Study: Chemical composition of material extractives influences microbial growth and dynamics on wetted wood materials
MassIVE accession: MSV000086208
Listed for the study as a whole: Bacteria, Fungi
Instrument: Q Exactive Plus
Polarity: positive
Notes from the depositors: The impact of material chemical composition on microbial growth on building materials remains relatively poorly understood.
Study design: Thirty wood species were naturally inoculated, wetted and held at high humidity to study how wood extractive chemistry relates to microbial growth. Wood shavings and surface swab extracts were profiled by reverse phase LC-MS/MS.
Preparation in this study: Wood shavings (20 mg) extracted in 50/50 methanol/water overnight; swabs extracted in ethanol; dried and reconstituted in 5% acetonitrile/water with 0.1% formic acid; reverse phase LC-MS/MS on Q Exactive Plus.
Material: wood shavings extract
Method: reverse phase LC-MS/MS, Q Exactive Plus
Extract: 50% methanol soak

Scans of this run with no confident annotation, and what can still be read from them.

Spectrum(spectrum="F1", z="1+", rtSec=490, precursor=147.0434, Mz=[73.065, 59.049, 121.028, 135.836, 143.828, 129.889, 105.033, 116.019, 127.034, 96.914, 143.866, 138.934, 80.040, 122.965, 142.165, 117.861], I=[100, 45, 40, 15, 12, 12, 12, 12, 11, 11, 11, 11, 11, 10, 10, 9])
Best ion formula, uncertain: C9H7O2+. Another ion of the same compound would help confirm this. Much of the strong signal is not assigned to this ion.

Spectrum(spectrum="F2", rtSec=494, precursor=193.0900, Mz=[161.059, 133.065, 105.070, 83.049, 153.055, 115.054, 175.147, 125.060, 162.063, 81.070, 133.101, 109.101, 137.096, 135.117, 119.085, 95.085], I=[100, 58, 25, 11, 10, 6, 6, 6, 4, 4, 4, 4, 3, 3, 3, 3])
No confident formula. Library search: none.

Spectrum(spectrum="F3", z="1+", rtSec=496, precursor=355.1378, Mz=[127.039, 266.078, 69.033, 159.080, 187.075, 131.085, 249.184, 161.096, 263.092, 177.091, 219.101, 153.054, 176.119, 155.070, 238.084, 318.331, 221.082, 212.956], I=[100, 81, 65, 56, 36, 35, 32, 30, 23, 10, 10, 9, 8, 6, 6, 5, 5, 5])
Likely formula C17H22O8 ([M+H]+, ion C17H23O8+). Estimated probability 0.81.
Peaks: 266.078 = C13H14O6+• | 263.092 = C14H15O5+ loss of C3H8O3 | 219.101 = C13H15O3+ loss of C4H8O5 | 187.075 = C12H11O2+ loss of C5H12O6 | 177.091 = C11H13O2+ loss of C6H10O6 | 161.096 = C11H13O+ loss of C6H10O7 | 159.080 = C11H11O+ loss of C6H12O7 | 155.070 = C8H11O3+ | 153.054 = C8H9O3+ | 131.085 = C10H11+ | 127.039 = C6H7O3+ | 69.033 = C4H5O+

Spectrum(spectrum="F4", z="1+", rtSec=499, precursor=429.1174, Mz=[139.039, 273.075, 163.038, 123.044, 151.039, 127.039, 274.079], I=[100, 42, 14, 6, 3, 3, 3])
Likely formula C22H20O9 ([M+H]+, ion C22H21O9+). Estimated probability 0.84.
Peaks: 273.075 = C15H13O5+ loss of C7H8O4 | 163.038 = C9H7O3+ | 139.039 = C7H7O3+ | 123.044 = C7H7O2+
Candidates for C22H20O9 [M+H]+, with the chance of each: Catechin 3-O-(1-hydroxy-6-oxo-2-cyclohexene-1-carboxylate), O=C1CCC=CC1(O)C(=O)OC1Cc2c(O)cc(O)cc2OC1c1ccc(O)c(O)c1, p=0.15 | none of these, p=0.85

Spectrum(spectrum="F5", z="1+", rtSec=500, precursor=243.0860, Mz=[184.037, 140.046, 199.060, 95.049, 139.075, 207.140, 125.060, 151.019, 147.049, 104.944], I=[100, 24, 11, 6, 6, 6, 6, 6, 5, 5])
Likely formula C11H14O6 ([M+H]+, ion C11H15O6+). Likely class: Benzene and substituted derivatives. A better scan would help confirm this. Estimated probability 0.93.
Peaks: 199.060 = C9H11O5+ loss of C2H4O | 184.037 = C8H8O5+• | 140.046 = C7H8O3+• | 139.075 = C8H11O2+ loss of C3H4O4 | 125.060 = C7H9O2+ loss of C4H6O4 | 95.049 = C6H7O+ loss of C5H8O5
Candidates for C11H14O6 [M+H]+, with the chance of each: syringylglycerol, COc1cc(C(=O)OCCO)cc(OC)c1O, p=0.08 | 4-(2-hydroxyethoxy)-3,5-dimethoxybenzoic acid, COc1cc(C(=O)O)cc(OC)c1OCCO, p=0.04 | 2,3-dihydroxy-1-(4-hydroxy-3,5-dimethoxyphenyl)propan-1-one, COc1cc(C(=O)C(O)CO)cc(OC)c1O, p=0.03 | none of these, p=0.85

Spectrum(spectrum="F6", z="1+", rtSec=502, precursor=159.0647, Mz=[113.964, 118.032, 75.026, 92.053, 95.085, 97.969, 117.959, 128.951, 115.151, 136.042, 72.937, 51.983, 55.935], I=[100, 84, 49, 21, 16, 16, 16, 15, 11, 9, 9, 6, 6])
Best ion formula, uncertain: C7H11O4+. Possibly formed in the source. Much of the strong signal is not assigned to this ion.

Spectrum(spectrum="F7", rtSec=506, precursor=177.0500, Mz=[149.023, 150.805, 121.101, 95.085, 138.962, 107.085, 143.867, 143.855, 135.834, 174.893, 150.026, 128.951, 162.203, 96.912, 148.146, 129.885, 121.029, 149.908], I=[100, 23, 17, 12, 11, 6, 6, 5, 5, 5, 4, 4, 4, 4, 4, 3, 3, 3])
No confident formula. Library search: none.

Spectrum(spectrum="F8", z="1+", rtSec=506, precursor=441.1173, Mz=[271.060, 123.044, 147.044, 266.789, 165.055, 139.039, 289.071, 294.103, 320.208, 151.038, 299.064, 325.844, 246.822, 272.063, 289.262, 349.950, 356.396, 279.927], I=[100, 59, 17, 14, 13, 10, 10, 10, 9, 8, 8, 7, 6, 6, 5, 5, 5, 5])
Likely formula C23H20O9 ([M+H]+, ion C23H21O9+). Estimated probability 0.89.
Peaks: 289.071 = C15H13O6+ loss of C8H8O3 | 271.060 = C15H11O5+ loss of C8H10O4 | 165.055 = C9H9O3+ | 151.038 = C8H7O3+ | 147.044 = C9H7O2+ | 139.039 = C7H7O3+ | 123.044 = C7H7O2+

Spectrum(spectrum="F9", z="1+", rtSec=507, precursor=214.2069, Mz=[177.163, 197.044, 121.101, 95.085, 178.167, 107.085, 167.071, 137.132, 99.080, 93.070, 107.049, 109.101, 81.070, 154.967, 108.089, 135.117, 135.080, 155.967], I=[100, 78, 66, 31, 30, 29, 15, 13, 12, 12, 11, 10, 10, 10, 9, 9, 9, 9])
No confident formula. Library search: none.

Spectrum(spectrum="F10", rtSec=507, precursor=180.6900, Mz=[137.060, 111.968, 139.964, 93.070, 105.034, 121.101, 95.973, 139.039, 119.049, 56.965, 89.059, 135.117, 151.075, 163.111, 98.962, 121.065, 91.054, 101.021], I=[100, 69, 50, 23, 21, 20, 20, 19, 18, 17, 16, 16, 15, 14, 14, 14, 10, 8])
No confident formula. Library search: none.

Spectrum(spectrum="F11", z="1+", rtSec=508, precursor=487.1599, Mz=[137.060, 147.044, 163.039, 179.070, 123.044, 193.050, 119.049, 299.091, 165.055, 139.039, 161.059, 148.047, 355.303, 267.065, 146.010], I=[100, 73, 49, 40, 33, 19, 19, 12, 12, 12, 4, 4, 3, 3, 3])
Likely formula C25H26O10 ([M+H]+, ion C25H27O10+). Estimated probability 0.86.
Peaks: 299.091 = C17H15O5+ loss of C8H12O5 | 193.050 = C10H9O4+ | 179.070 = C10H11O3+ | 165.055 = C9H9O3+ | 163.039 = C9H7O3+ | 161.059 = C10H9O2+ | 147.044 = C9H7O2+ | 139.039 = C7H7O3+ | 137.060 = C8H9O2+ | 123.044 = C7H7O2+ | 119.049 = C8H7O+

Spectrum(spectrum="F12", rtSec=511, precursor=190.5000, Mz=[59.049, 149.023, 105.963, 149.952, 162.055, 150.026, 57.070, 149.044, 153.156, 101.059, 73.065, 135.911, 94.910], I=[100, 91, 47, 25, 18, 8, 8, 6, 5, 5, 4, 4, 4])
No confident formula. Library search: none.

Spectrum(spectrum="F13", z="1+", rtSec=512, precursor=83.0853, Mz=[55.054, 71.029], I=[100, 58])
Likely formula C6H12O ([M+H-H2O]+, ion C6H11+). A better scan would help confirm this. Estimated probability 0.84.
Peaks: 55.054 = C4H7+ loss of C2H4
Candidates for C6H12O [M+H-H2O]+, with the chance of each: 2-HEXEN-1-OL, CCCC=CCO, p=0.19 | Cyclohexanol, OC1CCCCC1, p=0.06 | 1-hexen-3-ol, C=CC(O)CCC, p=0.05 | none of these, p=0.70

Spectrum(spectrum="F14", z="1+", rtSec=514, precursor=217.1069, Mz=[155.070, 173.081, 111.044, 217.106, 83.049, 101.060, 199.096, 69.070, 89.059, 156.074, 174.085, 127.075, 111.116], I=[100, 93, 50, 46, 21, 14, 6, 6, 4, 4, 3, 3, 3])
Tentatively Lactone G (AA-DEG), O=C1CCCCC(=O)OCCOCCO1 (C10H16O5, [M+H]+). Estimated probability 0.61.
Peaks: 217.106 = precursor | 199.096 = C10H15O4+ loss of H2O | 173.081 = C8H13O4+ loss of C2H4O | 155.070 = C8H11O3+ loss of C2H6O2 | 111.044 = C6H7O2+ loss of C4H10O3 | 101.060 = C5H9O2+ loss of C5H8O3 | 89.059 = C4H9O2+ loss of C6H8O3 | 83.049 = C5H7O+ loss of C5H10O4 | 69.070 = C5H9+ loss of C5H8O5
Candidates for C10H16O5 [M+H]+, with the chance of each: Lactone G (AA-DEG), O=C1CCCCC(=O)OCCOCCO1, p=0.61 | none of these, p=0.39

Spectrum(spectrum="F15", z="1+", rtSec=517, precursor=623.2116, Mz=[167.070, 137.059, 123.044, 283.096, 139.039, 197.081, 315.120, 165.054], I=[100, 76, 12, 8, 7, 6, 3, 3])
Fragments with one fitting formula: 139.039 C7H7O3+, 123.044 C7H7O2+. No confident formula. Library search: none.

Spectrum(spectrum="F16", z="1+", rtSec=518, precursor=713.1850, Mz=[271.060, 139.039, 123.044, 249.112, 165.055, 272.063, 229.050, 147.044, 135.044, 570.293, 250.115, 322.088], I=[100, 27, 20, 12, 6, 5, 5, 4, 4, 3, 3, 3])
Best ion formula, uncertain: C38H33O14+. Estimated probability 0.71.
Peaks: 271.060 = C15H11O5+ | 249.112 = C14H17O4+ | 229.050 = C13H9O4+ | 165.055 = C9H9O3+ | 147.044 = C9H7O2+ | 139.039 = C7H7O3+ | 123.044 = C7H7O2+

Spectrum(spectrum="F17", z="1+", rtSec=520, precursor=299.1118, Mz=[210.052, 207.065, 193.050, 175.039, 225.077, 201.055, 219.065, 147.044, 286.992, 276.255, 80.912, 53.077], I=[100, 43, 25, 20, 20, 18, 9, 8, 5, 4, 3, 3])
Likely formula C14H18O7 ([M+H]+, ion C14H19O7+). Estimated probability 0.84.
Peaks: 225.077 = C11H13O5+ loss of C3H6O2 | 219.065 = C12H11O4+ loss of C2H8O3 | 210.052 = C10H10O5+• | 207.065 = C11H11O4+ loss of C3H8O3 | 201.055 = C12H9O3+ loss of C2H10O4 | 193.050 = C10H9O4+ loss of C4H10O3 | 147.044 = C9H7O2+ loss of C5H12O5
Candidates for C14H18O7 [M+H]+, with the chance of each: COc1cc(C=CC(=O)O)cc(OC)c1OCC(O)CO (in silico), p=0.05 | COc1cc(C=CC(=O)O)cc(OC)c1OC(CO)CO (in silico), p=0.05 | none of these, p=0.90

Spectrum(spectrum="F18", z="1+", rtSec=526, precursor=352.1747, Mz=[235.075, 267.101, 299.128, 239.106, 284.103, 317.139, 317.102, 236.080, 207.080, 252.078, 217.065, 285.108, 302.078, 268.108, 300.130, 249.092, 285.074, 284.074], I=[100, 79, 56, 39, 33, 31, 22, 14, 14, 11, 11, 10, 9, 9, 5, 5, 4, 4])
Best ion formula, uncertain: C18H26NO6+. Estimated probability 0.83.
Peaks: 317.139 = C18H21O5+ loss of H2O + NH3 | 299.128 = C18H19O4+ loss of 2 H2O + NH3 | 284.103 = C17H16O4+• | 267.101 = C17H15O3+ loss of CH11NO3 | 252.078 = C16H12O3+• | 249.092 = C17H13O2+ loss of CH13NO4 | 239.106 = C16H15O2+ loss of C2H11NO4 | 235.075 = C16H11O2+ loss of C2H15NO4 | 207.080 = C15H11O+ loss of C3H15NO5

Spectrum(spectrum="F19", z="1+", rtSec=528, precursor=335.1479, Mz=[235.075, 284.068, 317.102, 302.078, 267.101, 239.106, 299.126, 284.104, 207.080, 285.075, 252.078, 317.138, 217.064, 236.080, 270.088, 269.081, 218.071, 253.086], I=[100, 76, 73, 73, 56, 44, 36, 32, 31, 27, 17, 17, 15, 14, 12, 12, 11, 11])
Likely formula C18H22O6 ([M+H]+, ion C18H23O6+). Estimated probability 0.80.
Peaks: 317.138 = C18H21O5+ loss of H2O | 299.126 = C18H19O4+ loss of 2 H2O | 284.104 = C17H16O4+• | 270.088 = C16H14O4+• | 269.081 = C16H13O4+ loss of C2H10O2 | 267.101 = C17H15O3+ loss of CH8O3 | 253.086 = C16H13O3+ loss of C2H10O3 | 252.078 = C16H12O3+• | 239.106 = C16H15O2+ loss of C2H8O4 | 235.075 = C16H11O2+ loss of C2H12O4 | 217.064 = C16H9O+ loss of C2H14O5 | 207.080 = C15H11O+ loss of C3H12O5

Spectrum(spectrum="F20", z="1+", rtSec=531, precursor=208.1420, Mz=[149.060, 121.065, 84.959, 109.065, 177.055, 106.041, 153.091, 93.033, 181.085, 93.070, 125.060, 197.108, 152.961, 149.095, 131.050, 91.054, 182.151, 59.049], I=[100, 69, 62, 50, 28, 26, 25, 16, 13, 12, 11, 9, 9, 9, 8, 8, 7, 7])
Fragments with one fitting formula: 59.049 C3H7O+. No confident formula. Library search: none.

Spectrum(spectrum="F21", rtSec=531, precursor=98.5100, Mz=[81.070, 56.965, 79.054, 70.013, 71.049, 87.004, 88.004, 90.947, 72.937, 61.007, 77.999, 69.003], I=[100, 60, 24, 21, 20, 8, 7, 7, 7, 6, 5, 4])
No confident formula. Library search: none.

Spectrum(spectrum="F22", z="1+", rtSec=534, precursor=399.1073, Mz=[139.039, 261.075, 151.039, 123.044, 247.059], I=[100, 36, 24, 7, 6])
Likely formula C21H18O8 ([M+H]+, ion C21H19O8+). Estimated probability 0.85.
Peaks: 261.075 = C14H13O5+ loss of C7H6O3 | 247.059 = C13H11O5+ loss of C8H8O3 | 151.039 = C8H7O3+ | 139.039 = C7H7O3+ | 123.044 = C7H7O2+

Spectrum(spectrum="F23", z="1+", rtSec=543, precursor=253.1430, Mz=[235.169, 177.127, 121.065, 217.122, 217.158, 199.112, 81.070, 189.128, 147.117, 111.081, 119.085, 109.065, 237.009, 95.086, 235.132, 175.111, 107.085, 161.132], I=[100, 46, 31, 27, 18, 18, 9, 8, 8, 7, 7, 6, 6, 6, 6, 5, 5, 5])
Likely formula C14H20O4 ([M+H]+, ion C14H21O4+). Estimated probability 0.92.
Peaks: 235.132 = C14H19O3+ loss of H2O | 217.122 = C14H17O2+ loss of 2 H2O | 199.112 = C14H15O+ loss of 3 H2O | 189.128 = C13H17O+ loss of CH2O2 + H2O | 177.127 = C12H17O+ loss of C2H4O3 | 175.111 = C12H15O+ loss of C2H6O3 | 161.132 = C12H17+ loss of C2H4O4 | 147.117 = C11H15+ loss of C3H6O4 | 121.065 = C8H9O+ loss of C6H12O3 | 119.085 = C9H11+ loss of C5H10O4 | 111.081 = C7H11O+ loss of C7H10O3 | 109.065 = C7H9O+ loss of C7H12O3 | 107.085 = C8H11+ loss of C6H10O4 | 95.086 = C7H11+ loss of C7H10O4 | 81.070 = C6H9+ loss of C8H12O4

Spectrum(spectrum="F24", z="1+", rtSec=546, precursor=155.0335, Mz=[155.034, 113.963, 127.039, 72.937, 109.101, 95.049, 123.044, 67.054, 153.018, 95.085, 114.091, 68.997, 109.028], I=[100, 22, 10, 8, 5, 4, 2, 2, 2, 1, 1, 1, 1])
Ion formula C7H7O4+; adduct and structure open.

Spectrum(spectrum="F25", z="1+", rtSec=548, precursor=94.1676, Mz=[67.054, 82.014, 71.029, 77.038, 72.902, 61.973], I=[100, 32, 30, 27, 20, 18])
No confident formula. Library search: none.
